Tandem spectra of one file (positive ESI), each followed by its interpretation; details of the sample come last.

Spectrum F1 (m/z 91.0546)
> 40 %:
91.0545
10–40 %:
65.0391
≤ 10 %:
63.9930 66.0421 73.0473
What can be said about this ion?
Tentative composition C7H7+. Confidence 0.85. Observed at 6.3 min. Energy setting: 40.
Peak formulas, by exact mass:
  65.0391 C5H5+ (C2H2 lost)
  91.0545 C7H7+ (precursor)

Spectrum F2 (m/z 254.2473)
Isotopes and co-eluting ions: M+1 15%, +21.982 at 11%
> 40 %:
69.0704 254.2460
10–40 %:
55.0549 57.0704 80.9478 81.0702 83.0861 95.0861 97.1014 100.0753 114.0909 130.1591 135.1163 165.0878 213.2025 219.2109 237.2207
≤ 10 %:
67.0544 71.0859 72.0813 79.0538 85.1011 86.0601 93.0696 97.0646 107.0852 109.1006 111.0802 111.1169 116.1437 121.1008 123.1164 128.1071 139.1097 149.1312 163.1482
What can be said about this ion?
Neutral losses: NH3 to 237.2207, H2O + NH3 to 219.2109. Tentative formulas, best first: C16H32NO+ (score 0.92, explains 80%). If C16H32NO+: fragments: 237.2207 C16H29O+, 219.2109 C16H27+, 135.1163 C10H15+, 130.1591 C8H20N+, 128.1071 C7H14NO+, 123.1164 C9H15+, 121.1008 C9H13+, 116.1437 C7H18N+, 114.0909 C6H12NO+, 111.1169 C8H15+, 111.0802 C7H11O+, 109.1006 C8H13+, 107.0852 C8H11+, 100.0753 C5H10NO+, 97.1014 C7H13+, 97.0646 C6H9O+, 95.0861 C7H11+, 93.0696 C7H9+, 86.0601 C4H8NO+, 85.1011 C6H13+, 83.0861 C6H11+, 81.0702 C6H9+, 79.0538 C6H7+, 72.0813 C4H10N+, 71.0859 C5H11+, 69.0704 C5H9+, 67.0544 C5H7+, 57.0704 C4H9+, 55.0549 C4H7+. Observed at 6.3 min. Energy setting: 40.

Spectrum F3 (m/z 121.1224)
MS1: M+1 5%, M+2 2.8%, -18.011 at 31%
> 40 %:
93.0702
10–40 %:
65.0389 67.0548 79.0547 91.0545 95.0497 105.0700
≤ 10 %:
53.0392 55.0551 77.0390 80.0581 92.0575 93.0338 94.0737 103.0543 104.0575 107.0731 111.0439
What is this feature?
Unassigned. Observed at 6.3 min. Energy setting: 40.

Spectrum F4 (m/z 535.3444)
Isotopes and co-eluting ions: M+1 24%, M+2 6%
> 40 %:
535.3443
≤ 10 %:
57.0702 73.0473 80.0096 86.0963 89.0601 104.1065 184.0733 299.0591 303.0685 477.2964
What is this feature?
Likely siloxane background ion. A better scan would help confirm this. Confidence 0.93. Observed at 6.3 min. Energy setting: 40.

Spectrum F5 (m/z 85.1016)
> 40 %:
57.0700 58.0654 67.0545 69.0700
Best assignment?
Tentative composition C6H13+. Confidence 0.54. The spectrum may be mixed. Observed at 6.3 min. Energy setting: 40.
Peak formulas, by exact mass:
  57.0700 C4H9+ (C2H4 lost)
  69.0700 C5H9+ (CH4 lost)

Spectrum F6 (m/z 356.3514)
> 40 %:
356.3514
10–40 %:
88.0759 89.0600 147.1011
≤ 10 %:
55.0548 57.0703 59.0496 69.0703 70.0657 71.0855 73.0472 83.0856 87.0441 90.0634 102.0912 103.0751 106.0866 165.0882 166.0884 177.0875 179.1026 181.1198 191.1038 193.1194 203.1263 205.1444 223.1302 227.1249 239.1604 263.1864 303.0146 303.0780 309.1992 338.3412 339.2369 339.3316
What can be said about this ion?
Tentative composition C22H46NO2+. Confidence 0.71. The spectrum may be mixed. Observed at 6.3 min. Energy setting: 40.
Peak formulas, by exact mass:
  55.0548 C4H7+
  57.0703 C4H9+
  59.0496 C3H7O+
  69.0703 C5H9+
  70.0657 C4H8N+
  71.0855 C5H11+
  83.0856 C6H11+
  87.0441 C4H7O2+
  88.0759 C4H10NO+
  102.0912 C5H12NO+
  103.0751 C5H11O2+
  106.0866 C4H12NO2+
  338.3412 C22H44NO+ (H2O lost)
  356.3514 C22H46NO2+ (precursor)

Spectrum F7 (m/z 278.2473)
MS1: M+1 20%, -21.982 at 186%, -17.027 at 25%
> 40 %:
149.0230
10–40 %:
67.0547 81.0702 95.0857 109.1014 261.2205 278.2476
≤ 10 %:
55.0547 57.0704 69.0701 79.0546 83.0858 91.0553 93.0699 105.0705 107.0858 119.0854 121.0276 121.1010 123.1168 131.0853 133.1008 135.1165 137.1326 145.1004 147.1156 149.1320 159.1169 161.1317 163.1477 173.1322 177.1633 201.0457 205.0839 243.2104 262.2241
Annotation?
Tentative composition C18H32NO+. Observed at 6.3 min. Energy setting: 40.

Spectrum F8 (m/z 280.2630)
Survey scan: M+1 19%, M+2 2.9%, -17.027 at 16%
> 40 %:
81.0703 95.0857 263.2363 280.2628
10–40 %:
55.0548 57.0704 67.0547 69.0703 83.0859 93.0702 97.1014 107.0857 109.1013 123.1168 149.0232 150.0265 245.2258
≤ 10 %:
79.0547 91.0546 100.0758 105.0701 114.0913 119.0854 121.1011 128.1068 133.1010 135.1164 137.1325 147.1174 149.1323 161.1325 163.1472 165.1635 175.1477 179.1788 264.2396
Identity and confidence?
Tentatively the lipid FA 18:2 amide (C18H33NO, [M+H]+). Confidence 0.66. Observed at 6.3 min. Energy setting: 40.
Peak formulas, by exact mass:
  55.0548 C4H7+
  57.0704 C4H9+
  67.0547 C5H7+
  69.0703 C5H9+
  79.0547 C6H7+
  81.0703 C6H9+ (C12H25NO lost)
  83.0859 C6H11+ (C12H23NO lost)
  91.0546 C7H7+ (C11H27NO lost)
  93.0702 C7H9+ (C11H25NO lost)
  95.0857 C7H11+ (C11H23NO lost)
  97.1014 C7H13+ (C11H21NO lost)
  100.0758 C5H10NO+ (C13H24 lost)
  105.0701 C8H9+ (C10H25NO lost)
  107.0857 C8H11+ (C10H23NO lost)
  109.1013 C8H13+ (C10H21NO lost)
  114.0913 C6H12NO+ (C12H22 lost)
  119.0854 C9H11+ (C9H23NO lost)
  121.1011 C9H13+ (C9H21NO lost)
  123.1168 C9H15+ (C9H19NO lost)
  128.1068 C7H14NO+ (C11H20 lost)
  133.1010 C10H13+ (C8H21NO lost)
  135.1164 C10H15+ (C8H19NO lost)
  137.1325 C10H17+ (C8H17NO lost)
  147.1174 C11H15+ (C7H19NO lost)
  149.1323 C11H17+ (C7H17NO lost)
  165.1635 C12H21+ (C6H13NO lost)
  179.1788 C13H23+ (C5H11NO lost)
  245.2258 C18H29+ (H2O + NH3 lost)
  263.2363 C18H31O+ (NH3 lost)
  280.2628 C18H34NO+ (precursor)

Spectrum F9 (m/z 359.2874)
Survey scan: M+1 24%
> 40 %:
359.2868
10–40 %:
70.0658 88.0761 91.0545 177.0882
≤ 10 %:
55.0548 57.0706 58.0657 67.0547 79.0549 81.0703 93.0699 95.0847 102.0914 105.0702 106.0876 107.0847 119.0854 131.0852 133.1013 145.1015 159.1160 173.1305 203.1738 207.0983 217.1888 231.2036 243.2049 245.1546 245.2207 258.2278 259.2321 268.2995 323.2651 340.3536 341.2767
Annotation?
Neutral losses: H2O to 341.2767. Fragments with one fitting formula: 145.1015 C11H13+, 133.1013 C10H13+, 131.0852 C10H11+, 119.0854 C9H11+, 105.0702 C8H9+, 102.0914 C5H12NO+, 93.0699 C7H9+, 91.0545 C7H7+, 88.0761 C4H10NO+, 81.0703 C6H9+, 79.0549 C6H7+, 70.0658 C4H8N+, 67.0547 C5H7+, 58.0657 C3H8N+, 55.0548 C4H7+. Commonly read as 91.0545 (benzyl or tropylium), 70.0658 (proline immonium), though other structures fit. Observed at 6.3 min. Energy setting: 40.

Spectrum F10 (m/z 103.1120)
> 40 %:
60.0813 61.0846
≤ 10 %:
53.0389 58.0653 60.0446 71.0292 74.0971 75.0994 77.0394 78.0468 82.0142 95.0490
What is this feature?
Tentative composition C6H15O+. This ion alone may not settle the call. The spectrum may be mixed. Observed at 6.3 min. Energy setting: 40.

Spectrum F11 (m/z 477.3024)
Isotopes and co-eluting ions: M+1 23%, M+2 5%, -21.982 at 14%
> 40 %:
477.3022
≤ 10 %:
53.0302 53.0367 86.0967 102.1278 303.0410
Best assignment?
Fragments with one fitting formula: 102.1278 C6H16N+, 86.0967 C5H12N+. Commonly read as 86.0967 (leucine or isoleucine immonium), though other structures fit. Observed at 6.3 min. Energy setting: 40.

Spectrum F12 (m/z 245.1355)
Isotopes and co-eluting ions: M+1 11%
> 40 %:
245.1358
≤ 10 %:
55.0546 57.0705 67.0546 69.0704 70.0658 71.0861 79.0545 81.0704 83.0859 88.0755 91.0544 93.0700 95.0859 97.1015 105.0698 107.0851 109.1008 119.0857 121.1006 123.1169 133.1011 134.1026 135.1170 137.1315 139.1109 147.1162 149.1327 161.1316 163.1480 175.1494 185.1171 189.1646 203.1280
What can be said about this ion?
Fragments with one fitting formula: 135.1170 C10H15+, 133.1011 C10H13+, 119.0857 C9H11+, 109.1008 C8H13+, 107.0851 C8H11+, 105.0698 C8H9+, 95.0859 C7H11+, 93.0700 C7H9+, 91.0544 C7H7+, 88.0755 C4H10NO+, 83.0859 C6H11+, 81.0704 C6H9+, 79.0545 C6H7+, 71.0861 C5H11+, 69.0704 C5H9+, 67.0546 C5H7+, 57.0705 C4H9+, 55.0546 C4H7+. Commonly read as 91.0544 (benzyl or tropylium), though other structures fit. Observed at 6.3 min. Energy setting: 40.

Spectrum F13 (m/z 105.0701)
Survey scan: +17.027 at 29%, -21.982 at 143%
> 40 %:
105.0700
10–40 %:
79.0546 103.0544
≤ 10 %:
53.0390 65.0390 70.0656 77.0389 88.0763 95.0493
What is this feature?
Neutral losses: C2H4 to 77.0389. Fragments with one fitting formula: 103.0544 C8H7+, 79.0546 C6H7+, 77.0389 C6H5+, 65.0390 C5H5+, 53.0390 C4H5+. Observed at 6.3 min. Energy setting: 40.

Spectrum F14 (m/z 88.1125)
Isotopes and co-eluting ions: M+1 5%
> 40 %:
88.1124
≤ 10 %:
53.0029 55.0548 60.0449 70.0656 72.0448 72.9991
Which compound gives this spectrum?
No annotation. Observed at 6.3 min. Energy setting: 40.

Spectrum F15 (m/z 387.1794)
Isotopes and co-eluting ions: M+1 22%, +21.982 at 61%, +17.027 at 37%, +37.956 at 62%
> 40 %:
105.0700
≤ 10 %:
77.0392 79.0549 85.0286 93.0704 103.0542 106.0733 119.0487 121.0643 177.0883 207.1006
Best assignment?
Tentatively Cc1ccc(C2OC3COC(c4ccc(C)cc4)OC3C(C(O)CO)O2)cc1 (C22H26O6, [M+H]+). Confidence 0.59. Observed at 6.3 min. Energy setting: 40.
Peak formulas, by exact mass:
  105.0700 C8H9+
Ranked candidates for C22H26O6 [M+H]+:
  Cc1ccc(C2OC3COC(c4ccc(C)cc4)OC3C(C(O)CO)O2)cc1 0.59
  not listed 0.41

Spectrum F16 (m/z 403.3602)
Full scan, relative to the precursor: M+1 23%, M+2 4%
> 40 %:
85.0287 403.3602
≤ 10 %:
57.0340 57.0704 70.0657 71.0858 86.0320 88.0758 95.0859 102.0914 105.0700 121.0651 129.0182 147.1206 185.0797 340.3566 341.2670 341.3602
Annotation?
Fragments with one fitting formula: 85.0287 C4H5O2+. Tentative formulas, best first: C24H51O2S+ (score 0.15, explains 59%). Observed at 6.3 min. Energy setting: 40.

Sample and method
Source: Homo sapiens
Instrument: Thermo Q Exactive HF-X Orbitrap
Material: gastric cancer cells
Genotype: ESRP1 knockdown (shRNA)
Method: positive ion mode
Strain: SNU-668 Erastin-resistant
Sample metadata: sample source: siESRP1_3; chromatography: Reversed phase; ACQUITY UPLC HSS T3 (100 x 2.1 mm, 1.8 µm)
Project: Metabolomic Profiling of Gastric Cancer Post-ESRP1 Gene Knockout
